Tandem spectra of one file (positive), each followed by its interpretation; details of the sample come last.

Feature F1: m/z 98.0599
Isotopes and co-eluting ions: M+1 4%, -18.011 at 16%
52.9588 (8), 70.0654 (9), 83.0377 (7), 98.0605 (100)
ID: Tentative composition C5H8NO+. A better scan would help confirm this. (p = 0.89). RT = 1840 s Collision energy 53.
Possible structures for C5H7NO [M+H]+ (probability): 5-methyl-2,3-dihydropyrrol-4-one, CC1=NCCC1=O: 28% | 2,4-Dimethyloxazole, Cc1coc(C)n1: 4% | 3,5-dimethyl-1,2-oxazole, Cc1cc(C)on1: 3% | other: 65%
Assigned peaks: 70.0654 = C4H8N+ | 98.0605 = C5H8NO+ precursor

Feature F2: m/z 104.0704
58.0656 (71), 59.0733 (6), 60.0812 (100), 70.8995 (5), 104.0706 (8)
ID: Likely formula C4H9NO2 ([M+H]+, ion C4H10NO2+). (p = 0.74) The spectrum may be mixed. RT = 1840 s Collision energy 53.
Assigned peaks: 58.0656 = C3H8N+ | 60.0812 = C3H10N+ | 104.0706 = C4H10NO2+ precursor

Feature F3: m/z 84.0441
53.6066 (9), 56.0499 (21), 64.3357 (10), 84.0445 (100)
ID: Likely formula C4H5NO ([M+H]+, ion C4H6NO+). A better scan would help confirm this. (p = 0.79) The spectrum may be mixed. RT = 1840 s Collision energy 53.
Assigned peaks: 56.0499 = C3H6N+ | 84.0445 = C4H6NO+ precursor

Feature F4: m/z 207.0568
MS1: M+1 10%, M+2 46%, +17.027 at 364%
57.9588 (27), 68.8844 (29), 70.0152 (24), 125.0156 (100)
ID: Tentative composition C12H12ClO+. Another ion of the same compound would help confirm this. (p = 0.89). RT = 1840 s Collision energy 53.
Assigned peaks: 125.0156 = C7H6Cl+

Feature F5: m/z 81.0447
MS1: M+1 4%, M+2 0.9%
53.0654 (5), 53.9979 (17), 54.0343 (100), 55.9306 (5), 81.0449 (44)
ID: Likely formula C4H4N2 ([M+H]+, ion C4H5N2+). (p = 0.90). RT = 1843 s Collision energy 53.
Possible structures for C4H4N2 [M+H]+ (probability): Pyrimidine, c1cncnc1: 30% | Pyrazine, c1cnccn1: 17% | Succinonitrile, N#CCCC#N: 9% | Pyridazine, c1ccnnc1: 8% | cyclobut-3-ene-1,2-diimine, N=c1ccc1=N: 6% | other: 30%
Assigned peaks: 54.0343 = C3H4N+ | 81.0449 = C4H5N2+ precursor

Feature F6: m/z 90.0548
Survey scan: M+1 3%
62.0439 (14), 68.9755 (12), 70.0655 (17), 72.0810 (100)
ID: The ion is C3H8NO2+. Some main peaks are unassigned, so the spectrum may be mixed. RT = 1843 s Collision energy 53.

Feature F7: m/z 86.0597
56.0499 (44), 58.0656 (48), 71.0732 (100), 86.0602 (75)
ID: Likely formula C4H7NO ([M+H]+, ion C4H8NO+). The spectrum may be mixed. RT = 1843 s Collision energy 53.

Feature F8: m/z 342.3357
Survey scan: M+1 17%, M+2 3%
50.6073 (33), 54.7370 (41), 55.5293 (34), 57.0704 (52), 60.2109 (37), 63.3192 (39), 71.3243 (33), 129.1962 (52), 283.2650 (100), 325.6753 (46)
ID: The ion is C21H44NO2+. Some main peaks are unassigned, so the spectrum may be mixed. RT = 1843 s Collision energy 53.

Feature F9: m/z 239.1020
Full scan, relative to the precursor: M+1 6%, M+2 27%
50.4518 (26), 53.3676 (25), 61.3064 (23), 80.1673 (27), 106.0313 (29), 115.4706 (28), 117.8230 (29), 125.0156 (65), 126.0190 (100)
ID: Tentative composition C11H15N2O4+. Some main peaks are unassigned, so the spectrum may be mixed. RT = 1843 s Collision energy 53.

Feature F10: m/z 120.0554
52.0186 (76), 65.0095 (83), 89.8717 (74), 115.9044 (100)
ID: Tentative composition C6H6N3+. A better scan would help confirm this. Some main peaks are unassigned, so the spectrum may be mixed. RT = 1843 s Collision energy 53.

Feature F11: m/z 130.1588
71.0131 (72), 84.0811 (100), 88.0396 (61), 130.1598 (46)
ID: Tentative composition C8H20N+. A better scan would help confirm this. Some main peaks are unassigned, so the spectrum may be mixed. The spectrum may be mixed. RT = 1844 s Collision energy 53.

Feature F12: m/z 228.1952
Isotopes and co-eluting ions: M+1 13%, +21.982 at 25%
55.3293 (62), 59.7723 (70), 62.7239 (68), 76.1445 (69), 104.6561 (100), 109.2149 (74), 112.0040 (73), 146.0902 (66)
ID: The ion is C13H26NO2+. A better scan would help confirm this. Some main peaks are unassigned, so the spectrum may be mixed. RT = 1844 s Collision energy 53.

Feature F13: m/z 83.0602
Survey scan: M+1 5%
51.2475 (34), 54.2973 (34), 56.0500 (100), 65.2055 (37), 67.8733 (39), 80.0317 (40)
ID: The ion is C4H7N2+. A better scan would help confirm this. Some main peaks are unassigned, so the spectrum may be mixed. RT = 1846 s Collision energy 53.

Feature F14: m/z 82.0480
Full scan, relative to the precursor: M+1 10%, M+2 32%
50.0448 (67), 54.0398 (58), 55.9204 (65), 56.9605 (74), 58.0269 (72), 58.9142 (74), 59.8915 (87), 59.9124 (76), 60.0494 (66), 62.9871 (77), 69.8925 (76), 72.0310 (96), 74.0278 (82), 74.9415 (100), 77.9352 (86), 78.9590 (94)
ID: The ion is C4H5N2+. The selected precursor is its M+1 isotope peak. RT = 1847 s Collision energy 53.

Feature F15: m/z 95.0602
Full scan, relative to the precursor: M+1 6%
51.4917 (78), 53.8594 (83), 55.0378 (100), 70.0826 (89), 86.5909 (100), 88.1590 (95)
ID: The ion is C5H7N2+. A better scan would help confirm this. Some main peaks are unassigned, so the spectrum may be mixed. RT = 1847 s Collision energy 53.

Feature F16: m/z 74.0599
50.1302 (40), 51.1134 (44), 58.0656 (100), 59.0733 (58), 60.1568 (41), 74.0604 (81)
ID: The ion is C3H8NO+. The spectrum may be mixed. RT = 1847 s Collision energy 53.

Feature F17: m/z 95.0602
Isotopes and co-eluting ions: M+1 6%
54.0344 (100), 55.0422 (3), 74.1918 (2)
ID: The ion is C5H7N2+. (p = 1.00). RT = 1850 s Collision energy 53.
Assigned peaks: 54.0344 = C3H4N+

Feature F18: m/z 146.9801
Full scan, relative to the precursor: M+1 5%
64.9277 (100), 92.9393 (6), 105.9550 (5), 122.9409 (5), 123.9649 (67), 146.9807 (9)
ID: Reads as inorganic or metal-containing ion. (p = 0.80). RT = 1850 s Collision energy 53.

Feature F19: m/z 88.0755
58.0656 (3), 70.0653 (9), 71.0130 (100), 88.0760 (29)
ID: The ion is C4H10NO+. Some main peaks are unassigned, so the spectrum may be mixed. The spectrum may be mixed. RT = 1850 s Collision energy 53.

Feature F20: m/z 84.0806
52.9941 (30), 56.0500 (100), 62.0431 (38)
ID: Likely formula C5H9N ([M+H]+, ion C5H10N+). (p = 0.77) The spectrum may be mixed. RT = 1850 s Collision energy 53.
Possible structures for C5H9N [M+H]+ (probability): Pentanenitrile, CCCCC#N: 17% | 2-Methylbutyronitrile, CCC(C)C#N: 7% | 1-methyl-1-azaspiro[2.2]pentane, CN1CC12CC2: 3% | other: 73%
Assigned peaks: 56.0500 = C3H6N+

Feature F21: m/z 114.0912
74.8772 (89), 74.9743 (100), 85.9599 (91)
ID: Tentative composition C6H12NO+. Some main peaks are unassigned, so the spectrum may be mixed. The spectrum may be mixed. RT = 1851 s Collision energy 53.

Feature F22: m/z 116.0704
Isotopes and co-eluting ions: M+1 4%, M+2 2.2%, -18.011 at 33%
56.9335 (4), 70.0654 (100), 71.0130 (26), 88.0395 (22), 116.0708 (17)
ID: [M+H]+ of C5H9NO2; best candidate, uncertain: Proline, O=C(O)C1CCCN1. (p = 0.59). RT = 1854 s Collision energy 53.
Possible structures for C5H9NO2 [M+H]+ (probability): Proline, O=C(O)C1CCCN1: 59% | other: 41%
Assigned peaks: 70.0654 = C4H8N+ | 71.0130 = C3H3O2+ | 88.0395 = C3H6NO2+ | 116.0708 = C5H10NO2+ precursor

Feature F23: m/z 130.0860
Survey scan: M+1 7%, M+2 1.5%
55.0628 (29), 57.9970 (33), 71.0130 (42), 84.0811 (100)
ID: Likely formula C6H11NO2 ([M+H]+, ion C6H12NO2+). (p = 0.77). RT = 1854 s Collision energy 53.
Possible structures for C6H11NO2 [M+H]+ (probability): cycloleucine, NC1(C(=O)O)CCCC1: 11% | Pipecolic acid, O=C(O)C1CCCCN1: 3% | other: 86%
Assigned peaks: 71.0130 = C3H3O2+ | 84.0811 = C5H10N+

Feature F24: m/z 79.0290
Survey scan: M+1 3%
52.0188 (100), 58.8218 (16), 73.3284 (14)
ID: Likely formula C4H2N2 ([M+H]+, ion C4H3N2+). A better scan would help confirm this. (p = 0.74). RT = 1854 s Collision energy 53.
Assigned peaks: 52.0188 = C3H2N+

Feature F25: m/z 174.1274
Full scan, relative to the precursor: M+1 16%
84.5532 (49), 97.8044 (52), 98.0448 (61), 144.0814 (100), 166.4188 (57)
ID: The ion is C12H16N+. A better scan would help confirm this. Some main peaks are unassigned, so the spectrum may be mixed. RT = 1854 s Collision energy 53.

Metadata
Organism or sample type: Rattus norvegicus
Mass spectrometer: Thermo Q Exactive Orbitrap
Sample metadata: material: serum; treatment: fluoxetine; health: control (group housed); time: 3 weeks treatment; dose: 15 mg/kg/day; group: Control
Title: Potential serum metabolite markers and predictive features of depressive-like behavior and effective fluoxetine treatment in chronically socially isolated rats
